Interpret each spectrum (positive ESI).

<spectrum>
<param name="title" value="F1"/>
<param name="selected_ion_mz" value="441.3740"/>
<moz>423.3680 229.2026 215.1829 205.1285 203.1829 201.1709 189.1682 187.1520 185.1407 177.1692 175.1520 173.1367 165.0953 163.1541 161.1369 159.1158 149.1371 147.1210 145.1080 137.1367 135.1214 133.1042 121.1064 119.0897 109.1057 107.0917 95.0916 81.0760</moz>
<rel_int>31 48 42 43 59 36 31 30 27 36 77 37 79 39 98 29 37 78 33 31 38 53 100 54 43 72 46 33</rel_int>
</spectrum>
Composition C30H49O2+; not identified further. Some main peaks are unassigned, so the spectrum may be mixed. It comes off at 452 s.

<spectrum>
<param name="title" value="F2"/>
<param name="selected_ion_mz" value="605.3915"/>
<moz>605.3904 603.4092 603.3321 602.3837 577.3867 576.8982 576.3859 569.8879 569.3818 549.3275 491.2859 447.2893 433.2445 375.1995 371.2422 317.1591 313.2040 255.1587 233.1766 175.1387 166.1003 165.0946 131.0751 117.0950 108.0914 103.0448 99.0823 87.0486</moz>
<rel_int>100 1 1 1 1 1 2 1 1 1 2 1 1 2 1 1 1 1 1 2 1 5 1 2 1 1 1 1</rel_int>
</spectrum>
Mass differences fit C4H8 to 549.3275. Small ions: 99.0823 C6H11O+. It comes off at 464 s.

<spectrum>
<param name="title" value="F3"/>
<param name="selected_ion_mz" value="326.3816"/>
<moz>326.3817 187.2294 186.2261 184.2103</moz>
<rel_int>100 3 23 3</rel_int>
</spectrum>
Composition C22H48N+; not identified further. A better scan would help confirm this. It comes off at 439 s.

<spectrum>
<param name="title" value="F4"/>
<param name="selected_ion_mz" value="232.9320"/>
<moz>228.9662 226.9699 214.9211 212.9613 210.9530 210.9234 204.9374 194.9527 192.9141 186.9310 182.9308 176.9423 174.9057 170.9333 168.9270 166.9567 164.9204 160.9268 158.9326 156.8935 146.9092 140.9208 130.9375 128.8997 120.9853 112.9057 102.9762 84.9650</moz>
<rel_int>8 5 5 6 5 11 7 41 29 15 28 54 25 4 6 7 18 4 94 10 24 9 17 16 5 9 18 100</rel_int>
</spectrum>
Reads as inorganic or metal-containing ion. It comes off at 748 s.

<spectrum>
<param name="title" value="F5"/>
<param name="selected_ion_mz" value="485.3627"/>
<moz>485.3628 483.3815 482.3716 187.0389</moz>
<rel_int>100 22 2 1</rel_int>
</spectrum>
Composition C29H50NaO4+; not identified further. Another ion of the same compound would help confirm this. It comes off at 490 s.

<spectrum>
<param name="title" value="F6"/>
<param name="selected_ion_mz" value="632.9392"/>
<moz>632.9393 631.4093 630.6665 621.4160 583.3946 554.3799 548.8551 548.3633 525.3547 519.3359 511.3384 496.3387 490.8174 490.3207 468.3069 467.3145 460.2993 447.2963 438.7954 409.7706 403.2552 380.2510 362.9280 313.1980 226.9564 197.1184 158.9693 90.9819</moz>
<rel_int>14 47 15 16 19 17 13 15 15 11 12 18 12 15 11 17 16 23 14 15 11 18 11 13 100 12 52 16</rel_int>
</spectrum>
Reads as inorganic or metal-containing ion. A better scan would help confirm this. It comes off at 707 s.

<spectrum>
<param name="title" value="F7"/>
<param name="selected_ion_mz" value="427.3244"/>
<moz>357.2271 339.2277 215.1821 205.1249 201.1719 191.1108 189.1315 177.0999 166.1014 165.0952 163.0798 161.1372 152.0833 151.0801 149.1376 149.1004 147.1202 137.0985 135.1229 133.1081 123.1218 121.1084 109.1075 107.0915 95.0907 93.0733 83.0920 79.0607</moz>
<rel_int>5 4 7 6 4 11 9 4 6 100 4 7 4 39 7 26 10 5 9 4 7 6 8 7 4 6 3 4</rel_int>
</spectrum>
Ion formula probably C28H43O3+. A better scan would help confirm this. Some main peaks are unassigned, so the spectrum may be mixed. It comes off at 442 s.

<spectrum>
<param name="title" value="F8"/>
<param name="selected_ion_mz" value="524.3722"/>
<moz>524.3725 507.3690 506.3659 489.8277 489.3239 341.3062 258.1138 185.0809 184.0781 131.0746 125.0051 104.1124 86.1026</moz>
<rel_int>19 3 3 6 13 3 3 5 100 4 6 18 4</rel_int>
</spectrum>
Composition C26H55NO7P+; not identified further. Likely class: Glycerophospholipids. A better scan would help confirm this. It comes off at 435 s.
Peak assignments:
- 524.3725 C26H55NO7P+ (precursor)
- 184.0781 C12H10NO+

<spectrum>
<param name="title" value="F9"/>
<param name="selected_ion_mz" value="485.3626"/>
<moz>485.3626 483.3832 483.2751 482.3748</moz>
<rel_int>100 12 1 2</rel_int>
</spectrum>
Composition C29H50NaO4+; not identified further. Another ion of the same compound would help confirm this. It comes off at 492 s.

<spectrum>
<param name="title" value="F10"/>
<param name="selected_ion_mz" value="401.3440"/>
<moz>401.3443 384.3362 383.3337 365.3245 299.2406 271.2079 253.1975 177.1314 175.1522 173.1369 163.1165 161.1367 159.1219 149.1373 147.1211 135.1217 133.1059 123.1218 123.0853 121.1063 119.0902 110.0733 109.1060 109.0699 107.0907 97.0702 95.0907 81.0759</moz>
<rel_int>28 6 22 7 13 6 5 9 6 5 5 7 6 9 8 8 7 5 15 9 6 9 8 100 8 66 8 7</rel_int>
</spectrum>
Likely formula C27H44O2 ([M+H]+, ion C27H45O2+). Some main peaks are unassigned, so the spectrum may be mixed. It comes off at 487 s.

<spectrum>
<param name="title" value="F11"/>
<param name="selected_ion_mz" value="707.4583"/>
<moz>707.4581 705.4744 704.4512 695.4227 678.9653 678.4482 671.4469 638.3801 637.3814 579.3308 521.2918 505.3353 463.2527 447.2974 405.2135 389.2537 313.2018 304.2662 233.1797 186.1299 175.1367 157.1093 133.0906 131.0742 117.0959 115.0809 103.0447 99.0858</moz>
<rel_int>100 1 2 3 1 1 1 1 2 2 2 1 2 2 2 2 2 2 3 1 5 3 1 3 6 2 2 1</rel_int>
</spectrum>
Ion formula probably C34H68NaO13+. A better scan would help confirm this. It comes off at 486 s.

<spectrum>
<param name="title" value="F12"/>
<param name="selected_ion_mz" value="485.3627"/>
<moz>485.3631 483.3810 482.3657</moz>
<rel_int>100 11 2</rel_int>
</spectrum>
Composition C29H50NaO4+; not identified further. Another ion of the same compound would help confirm this. It comes off at 493 s.

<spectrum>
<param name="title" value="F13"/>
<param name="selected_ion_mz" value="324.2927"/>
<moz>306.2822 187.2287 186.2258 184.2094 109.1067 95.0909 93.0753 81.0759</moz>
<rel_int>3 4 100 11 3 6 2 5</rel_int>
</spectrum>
Composition C20H38NO2+; not identified further. Some main peaks are unassigned, so the spectrum may be mixed. It comes off at 436 s.

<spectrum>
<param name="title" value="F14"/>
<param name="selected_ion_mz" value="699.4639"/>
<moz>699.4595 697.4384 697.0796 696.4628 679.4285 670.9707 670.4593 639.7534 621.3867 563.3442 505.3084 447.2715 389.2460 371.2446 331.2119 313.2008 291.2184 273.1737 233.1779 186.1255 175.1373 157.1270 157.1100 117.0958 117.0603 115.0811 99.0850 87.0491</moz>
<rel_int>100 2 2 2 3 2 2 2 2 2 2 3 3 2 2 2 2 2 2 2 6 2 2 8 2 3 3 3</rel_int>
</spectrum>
Unknown. It comes off at 508 s.

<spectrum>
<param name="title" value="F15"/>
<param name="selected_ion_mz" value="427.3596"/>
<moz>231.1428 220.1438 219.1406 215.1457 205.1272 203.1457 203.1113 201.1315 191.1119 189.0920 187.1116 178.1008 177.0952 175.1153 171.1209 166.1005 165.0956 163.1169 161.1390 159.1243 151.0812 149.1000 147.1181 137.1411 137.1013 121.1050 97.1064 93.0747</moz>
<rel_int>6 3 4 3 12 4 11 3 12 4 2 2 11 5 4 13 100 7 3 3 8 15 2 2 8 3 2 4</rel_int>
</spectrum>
Ion formula probably C29H47O2+. A better scan would help confirm this. Some main peaks are unassigned, so the spectrum may be mixed. It comes off at 492 s.

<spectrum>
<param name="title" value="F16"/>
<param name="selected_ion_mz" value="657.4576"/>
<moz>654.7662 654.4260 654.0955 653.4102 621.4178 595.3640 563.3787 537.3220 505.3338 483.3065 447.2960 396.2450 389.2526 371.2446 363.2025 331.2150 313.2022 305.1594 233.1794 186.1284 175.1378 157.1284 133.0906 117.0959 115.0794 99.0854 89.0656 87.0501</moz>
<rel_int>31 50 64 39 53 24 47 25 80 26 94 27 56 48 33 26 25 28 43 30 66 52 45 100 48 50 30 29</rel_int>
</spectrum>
Ion formula probably C34H66NaO10+. The call may need more than this one scan. Some main peaks are unassigned, so the spectrum may be mixed. It comes off at 565 s.

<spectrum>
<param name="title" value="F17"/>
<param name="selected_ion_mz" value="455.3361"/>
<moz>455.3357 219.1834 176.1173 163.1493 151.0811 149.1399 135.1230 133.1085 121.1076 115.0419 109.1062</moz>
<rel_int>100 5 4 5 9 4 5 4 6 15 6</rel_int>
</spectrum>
Ion formula probably C24H48NaO6+. A better scan would help confirm this. It comes off at 437 s.

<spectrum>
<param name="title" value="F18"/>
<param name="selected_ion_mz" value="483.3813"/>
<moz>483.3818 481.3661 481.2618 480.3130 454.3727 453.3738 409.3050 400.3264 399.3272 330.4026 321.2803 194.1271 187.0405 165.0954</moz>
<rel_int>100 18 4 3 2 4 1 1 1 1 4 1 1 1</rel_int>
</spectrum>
Ion formula probably C30H52NaO3+. A better scan would help confirm this. It comes off at 485 s.

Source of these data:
Species: Mus musculus
MS platform: impact
Study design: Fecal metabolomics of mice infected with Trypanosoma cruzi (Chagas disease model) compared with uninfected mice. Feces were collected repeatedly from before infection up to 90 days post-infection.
Extract: 50% methanol
Latitude and longitude as deposited: 32.84 N, 117.26 W
Health: healthy
Treatment: uninfected control
Material: feces
Time: day 49 post-infection
Infection phase: post
Method: LC-MS C18 positive ESI, maXis Impact
Tags: Chagas, fecal, Trypanosoma cruzi
